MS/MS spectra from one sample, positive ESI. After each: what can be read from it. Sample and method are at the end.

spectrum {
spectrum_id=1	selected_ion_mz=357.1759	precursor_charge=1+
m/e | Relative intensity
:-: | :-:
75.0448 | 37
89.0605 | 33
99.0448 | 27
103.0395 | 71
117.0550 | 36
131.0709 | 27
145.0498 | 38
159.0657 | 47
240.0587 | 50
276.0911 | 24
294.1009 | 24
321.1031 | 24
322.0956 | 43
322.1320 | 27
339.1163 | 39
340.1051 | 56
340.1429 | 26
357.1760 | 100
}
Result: By mass alone: 145.0498 C6H9O4+, 131.0709 C6H11O3+, 117.0550 C5H9O3+, 103.0395 C4H7O3+. Retention 162 s.

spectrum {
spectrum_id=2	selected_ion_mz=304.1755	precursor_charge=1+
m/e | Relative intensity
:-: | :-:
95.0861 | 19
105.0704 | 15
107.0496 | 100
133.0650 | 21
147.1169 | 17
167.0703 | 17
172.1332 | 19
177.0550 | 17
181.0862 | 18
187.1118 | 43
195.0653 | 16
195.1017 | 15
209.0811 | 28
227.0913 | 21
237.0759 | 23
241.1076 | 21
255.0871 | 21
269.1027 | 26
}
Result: Best ion formula, uncertain: C14H26NO6+. Retention 288 s.
Peak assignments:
m/z 95.0861 C7H11+
m/z 105.0704 C8H9+
m/z 107.0496 C7H7O+
m/z 133.0650 C9H9O+
m/z 147.1169 C11H15+
m/z 167.0703 C9H11O3+
m/z 172.1332 C9H18NO2+
m/z 187.1118 C13H15O+
m/z 195.1017 C11H15O3+
m/z 209.0811 C11H13O4+ (loss of C3H13NO2)
m/z 227.0913 C11H15O5+ (loss of C3H11NO)
m/z 241.1076 C12H17O5+ (loss of C2H9NO)

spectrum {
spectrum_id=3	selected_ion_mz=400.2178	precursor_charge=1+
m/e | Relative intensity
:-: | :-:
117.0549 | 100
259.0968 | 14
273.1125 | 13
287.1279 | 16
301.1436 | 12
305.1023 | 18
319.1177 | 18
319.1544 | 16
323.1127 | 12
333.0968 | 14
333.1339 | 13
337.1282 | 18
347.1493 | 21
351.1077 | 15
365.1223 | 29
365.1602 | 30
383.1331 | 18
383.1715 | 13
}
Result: [M+NH4]+ of C16H30O10; a weak lead is COC(=O)COCCOCCOCCOCCOCCOCC(=O)OC or something close to it. Much of the strong signal is not assigned to this ion. Retention 304 s.

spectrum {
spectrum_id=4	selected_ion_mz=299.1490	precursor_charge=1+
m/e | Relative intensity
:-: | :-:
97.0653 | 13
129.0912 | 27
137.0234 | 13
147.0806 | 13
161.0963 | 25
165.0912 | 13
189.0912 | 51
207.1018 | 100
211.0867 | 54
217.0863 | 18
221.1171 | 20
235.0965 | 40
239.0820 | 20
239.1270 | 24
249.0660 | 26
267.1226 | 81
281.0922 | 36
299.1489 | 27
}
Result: Best ion formula, uncertain: C15H23O6+. Retention 457 s.
Peak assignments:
m/z 97.0653 C6H9O+
m/z 129.0912 C7H13O2+
m/z 137.0234 C7H5O3+
m/z 147.0806 C10H11O+
m/z 161.0963 C11H13O+
m/z 165.0912 C10H13O2+
m/z 189.0912 C12H13O2+
m/z 207.1018 C12H15O3+ (loss of C3H8O3)
m/z 217.0863 C13H13O3+ (loss of C2H10O3)
m/z 221.1171 C13H17O3+ (loss of C2H6O3)
m/z 235.0965 C13H15O4+ (loss of C2H8O2)
m/z 267.1226 C14H19O5+ (loss of CH4O)
m/z 299.1489 C15H23O6+ (precursor)

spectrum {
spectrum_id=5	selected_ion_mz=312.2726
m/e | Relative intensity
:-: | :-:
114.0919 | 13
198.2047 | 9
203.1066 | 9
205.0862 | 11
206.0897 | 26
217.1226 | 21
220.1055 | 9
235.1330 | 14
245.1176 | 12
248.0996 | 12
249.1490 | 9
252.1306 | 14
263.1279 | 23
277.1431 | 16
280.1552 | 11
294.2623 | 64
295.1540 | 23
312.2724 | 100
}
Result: Best ion formula, uncertain: C18H35N2O2+. What was isolated is the M+1 isotope of that ion. Retention 470 s.

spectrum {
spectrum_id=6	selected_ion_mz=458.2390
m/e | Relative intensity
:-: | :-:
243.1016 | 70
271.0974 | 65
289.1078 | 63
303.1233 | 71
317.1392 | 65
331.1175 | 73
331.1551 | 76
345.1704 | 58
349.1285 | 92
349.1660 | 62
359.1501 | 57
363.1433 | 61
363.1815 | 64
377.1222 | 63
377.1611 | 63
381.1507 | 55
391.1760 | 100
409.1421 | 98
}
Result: C22H36NO9+; most likely C22H32O9 as [M+NH4]+. No structure assigned. Much of the strong signal is not assigned to this ion. Retention 483 s.

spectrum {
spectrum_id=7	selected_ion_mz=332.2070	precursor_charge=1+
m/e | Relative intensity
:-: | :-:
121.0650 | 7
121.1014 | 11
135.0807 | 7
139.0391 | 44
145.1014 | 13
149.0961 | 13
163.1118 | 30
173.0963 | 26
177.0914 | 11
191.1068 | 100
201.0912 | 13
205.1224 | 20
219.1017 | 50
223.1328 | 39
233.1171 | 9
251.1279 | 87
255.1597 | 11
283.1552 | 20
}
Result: C16H30NO6+; most likely C16H26O6 as [M+NH4]+. No structure assigned. Retention 564 s.
Peak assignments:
m/z 121.0650 C8H9O+
m/z 121.1014 C9H13+
m/z 135.0807 C9H11O+
m/z 139.0391 C7H7O3+
m/z 145.1014 C11H13+
m/z 149.0961 C10H13O+
m/z 163.1118 C11H15O+
m/z 173.0963 C12H13O+
m/z 177.0914 C11H13O2+
m/z 201.0912 C13H13O2+
m/z 205.1224 C13H17O2+
m/z 219.1017 C13H15O3+
m/z 223.1328 C13H19O3+
m/z 233.1171 C14H17O3+ (loss of C2H13NO3)
m/z 251.1279 C14H19O4+ (loss of C2H11NO2)
m/z 255.1597 C14H23O4+ (loss of C2H7NO2)
m/z 283.1552 C15H23O5+ (loss of CH7NO)

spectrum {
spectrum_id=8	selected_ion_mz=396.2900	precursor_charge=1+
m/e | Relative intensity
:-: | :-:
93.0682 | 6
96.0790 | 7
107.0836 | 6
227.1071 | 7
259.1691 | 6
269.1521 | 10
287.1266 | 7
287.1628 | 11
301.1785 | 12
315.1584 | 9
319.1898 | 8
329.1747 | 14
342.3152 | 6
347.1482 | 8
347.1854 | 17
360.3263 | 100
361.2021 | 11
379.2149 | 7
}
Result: Ion formula C26H38NO2+; adduct and structure open. This scan alone may not settle the call. Much of the strong signal is not assigned to this ion. Retention 587 s.

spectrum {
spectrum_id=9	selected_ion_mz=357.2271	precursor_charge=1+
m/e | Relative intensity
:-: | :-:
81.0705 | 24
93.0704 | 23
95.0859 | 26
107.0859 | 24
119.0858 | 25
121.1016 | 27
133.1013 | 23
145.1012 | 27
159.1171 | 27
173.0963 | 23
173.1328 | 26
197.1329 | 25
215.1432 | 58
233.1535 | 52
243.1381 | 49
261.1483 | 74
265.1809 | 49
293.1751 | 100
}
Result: Best ion formula, uncertain: C19H33O6+. Retention 613 s.
Peak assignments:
m/z 81.0705 C6H9+
m/z 93.0704 C7H9+
m/z 95.0859 C7H11+
m/z 107.0859 C8H11+
m/z 119.0858 C9H11+
m/z 121.1016 C9H13+
m/z 133.1013 C10H13+
m/z 145.1012 C11H13+
m/z 159.1171 C12H15+
m/z 173.0963 C12H13O+
m/z 173.1328 C13H17+
m/z 243.1381 C16H19O2+
m/z 261.1483 C16H21O3+ (loss of C3H12O3)
m/z 265.1809 C16H25O3+ (loss of C3H8O3)
m/z 293.1751 C17H25O4+ (loss of C2H8O2)

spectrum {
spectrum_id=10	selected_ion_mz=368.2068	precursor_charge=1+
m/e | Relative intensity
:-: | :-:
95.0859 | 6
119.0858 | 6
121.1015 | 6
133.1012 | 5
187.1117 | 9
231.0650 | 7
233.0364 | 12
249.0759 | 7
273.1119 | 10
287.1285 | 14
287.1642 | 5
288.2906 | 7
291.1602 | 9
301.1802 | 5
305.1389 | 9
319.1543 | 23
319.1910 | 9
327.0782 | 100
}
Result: Best ion formula, uncertain: C19H30NO6+. Much of the strong signal is not assigned to this ion. Retention 614 s.

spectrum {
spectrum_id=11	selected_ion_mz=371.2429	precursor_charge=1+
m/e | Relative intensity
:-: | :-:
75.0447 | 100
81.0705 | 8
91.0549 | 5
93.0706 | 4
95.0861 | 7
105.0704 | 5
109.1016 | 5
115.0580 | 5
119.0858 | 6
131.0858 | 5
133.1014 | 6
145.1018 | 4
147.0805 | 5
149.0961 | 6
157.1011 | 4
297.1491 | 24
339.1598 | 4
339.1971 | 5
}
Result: Best ion formula, uncertain: C20H35O6+. Retention 634 s.
Peak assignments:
m/z 75.0447 C3H7O2+
m/z 81.0705 C6H9+
m/z 91.0549 C7H7+
m/z 93.0706 C7H9+
m/z 95.0861 C7H11+
m/z 105.0704 C8H9+
m/z 109.1016 C8H13+
m/z 119.0858 C9H11+
m/z 131.0858 C10H11+
m/z 133.1014 C10H13+
m/z 145.1018 C11H13+
m/z 147.0805 C10H11O+
m/z 149.0961 C10H13O+
m/z 157.1011 C12H13+

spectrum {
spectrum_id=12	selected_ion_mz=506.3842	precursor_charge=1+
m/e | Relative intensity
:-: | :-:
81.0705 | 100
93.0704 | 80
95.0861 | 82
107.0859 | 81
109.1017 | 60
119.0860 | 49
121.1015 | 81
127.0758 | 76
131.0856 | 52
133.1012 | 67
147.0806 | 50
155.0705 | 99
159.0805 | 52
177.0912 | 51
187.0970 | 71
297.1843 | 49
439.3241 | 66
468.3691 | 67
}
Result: Best ion formula, uncertain: C30H52NO5+. Retention 638 s.
Peak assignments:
m/z 81.0705 C6H9+
m/z 93.0704 C7H9+
m/z 95.0861 C7H11+
m/z 107.0859 C8H11+
m/z 109.1017 C8H13+
m/z 119.0860 C9H11+
m/z 121.1015 C9H13+
m/z 127.0758 C7H11O2+
m/z 131.0856 C10H11+
m/z 133.1012 C10H13+
m/z 147.0806 C10H11O+
m/z 155.0705 C8H11O3+
m/z 159.0805 C11H11O+
m/z 177.0912 C11H13O2+
m/z 187.0970 C9H15O4+
m/z 468.3691 C27H50NO5+ (loss of C3H2)

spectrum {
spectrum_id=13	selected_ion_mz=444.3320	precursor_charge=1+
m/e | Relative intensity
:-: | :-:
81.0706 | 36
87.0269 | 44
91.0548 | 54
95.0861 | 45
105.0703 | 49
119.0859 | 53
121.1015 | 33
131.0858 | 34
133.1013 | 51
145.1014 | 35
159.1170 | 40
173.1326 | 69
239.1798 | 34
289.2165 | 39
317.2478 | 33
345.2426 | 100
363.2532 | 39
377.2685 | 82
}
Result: Best ion formula, uncertain: C24H46NO6+. Retention 651 s.
Peak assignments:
m/z 81.0706 C6H9+
m/z 91.0548 C7H7+
m/z 95.0861 C7H11+
m/z 105.0703 C8H9+
m/z 119.0859 C9H11+
m/z 121.1015 C9H13+
m/z 131.0858 C10H11+
m/z 133.1013 C10H13+
m/z 145.1014 C11H13+
m/z 159.1170 C12H15+
m/z 173.1326 C13H17+
m/z 239.1798 C18H23+
m/z 317.2478 C21H33O2+
m/z 345.2426 C22H33O3+ (loss of C2H13NO3)
m/z 363.2532 C22H35O4+ (loss of C2H11NO2)
m/z 377.2685 C23H37O4+ (loss of CH9NO2)

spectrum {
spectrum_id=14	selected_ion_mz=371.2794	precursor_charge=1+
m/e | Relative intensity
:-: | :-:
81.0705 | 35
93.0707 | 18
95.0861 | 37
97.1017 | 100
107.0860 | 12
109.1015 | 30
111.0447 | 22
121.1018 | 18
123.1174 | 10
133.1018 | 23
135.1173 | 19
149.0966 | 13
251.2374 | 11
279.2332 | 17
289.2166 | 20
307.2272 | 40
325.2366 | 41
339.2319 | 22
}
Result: C21H39O5+; most likely C21H38O5 as [M+H]+. No structure assigned. Retention 659 s.
Peak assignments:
m/z 81.0705 C6H9+
m/z 93.0707 C7H9+
m/z 95.0861 C7H11+
m/z 97.1017 C7H13+
m/z 107.0860 C8H11+
m/z 109.1015 C8H13+
m/z 111.0447 C6H7O2+
m/z 121.1018 C9H13+
m/z 123.1174 C9H15+
m/z 133.1018 C10H13+
m/z 135.1173 C10H15+
m/z 149.0966 C10H13O+
m/z 251.2374 C17H31O+
m/z 279.2332 C18H31O2+ (loss of C3H8O3)
m/z 289.2166 C19H29O2+ (loss of C2H10O3)
m/z 307.2272 C19H31O3+ (loss of C2H8O2)

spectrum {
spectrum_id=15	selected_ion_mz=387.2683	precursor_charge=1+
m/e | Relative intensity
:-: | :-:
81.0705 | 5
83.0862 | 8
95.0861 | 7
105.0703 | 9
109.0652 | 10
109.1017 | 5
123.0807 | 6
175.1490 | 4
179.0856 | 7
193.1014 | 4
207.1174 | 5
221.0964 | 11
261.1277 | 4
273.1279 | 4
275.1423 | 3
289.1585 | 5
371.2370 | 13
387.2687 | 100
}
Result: Formula candidates: C28H35O+, score 0.86. Assuming C28H35O+: peaks explained: 371.2370 C27H31O+, 289.1585 C21H21O+, 273.1279 C20H17O+, 261.1277 C19H17O+, 221.0964 C16H13O+, 207.1174 C16H15+, 193.1014 C15H13+, 179.0856 C14H11+, 175.1490 C13H19+, 123.0807 C8H11O+, 109.1017 C8H13+, 109.0652 C7H9O+, 105.0703 C8H9+, 95.0861 C7H11+, 83.0862 C6H11+, 81.0705 C6H9+. Retention 716 s.

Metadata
Source given for the study: environmental samples
Instrument: Q Exactive
Run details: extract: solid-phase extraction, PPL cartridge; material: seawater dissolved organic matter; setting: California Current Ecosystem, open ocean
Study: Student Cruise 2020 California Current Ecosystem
